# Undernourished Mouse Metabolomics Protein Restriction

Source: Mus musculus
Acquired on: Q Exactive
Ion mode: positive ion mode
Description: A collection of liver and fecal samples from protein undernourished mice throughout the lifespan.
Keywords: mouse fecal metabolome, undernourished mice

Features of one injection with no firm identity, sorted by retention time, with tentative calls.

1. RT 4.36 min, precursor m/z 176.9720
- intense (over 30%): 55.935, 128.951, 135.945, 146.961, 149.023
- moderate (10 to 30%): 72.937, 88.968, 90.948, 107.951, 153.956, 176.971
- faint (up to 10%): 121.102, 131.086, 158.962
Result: Likely inorganic or metal-containing ion. Confidence 0.80.

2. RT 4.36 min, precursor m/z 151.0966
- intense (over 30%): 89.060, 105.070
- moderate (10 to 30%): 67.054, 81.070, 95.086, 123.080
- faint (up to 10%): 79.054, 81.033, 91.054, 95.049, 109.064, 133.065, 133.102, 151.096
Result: Assigned ions: 89.060 C4H9O2+, 67.054 C5H7+. Likely Triethylene glycol, OCCOCCOCCO (C6H14O4, [M+H]+). Class: Organooxygen compounds. Confidence 0.79.
Possible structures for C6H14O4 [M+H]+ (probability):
- Triethylene glycol, OCCOCCOCCO 79%
- not listed 21%

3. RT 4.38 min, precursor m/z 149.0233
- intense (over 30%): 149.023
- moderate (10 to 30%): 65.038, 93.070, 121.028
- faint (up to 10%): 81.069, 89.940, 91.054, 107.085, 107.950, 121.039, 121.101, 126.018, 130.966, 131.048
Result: Neutral losses: CO to 121.028. Assigned ions: 121.028 C7H5O2+, 65.038 C5H5+. Composition C8H5O3+; not identified further.
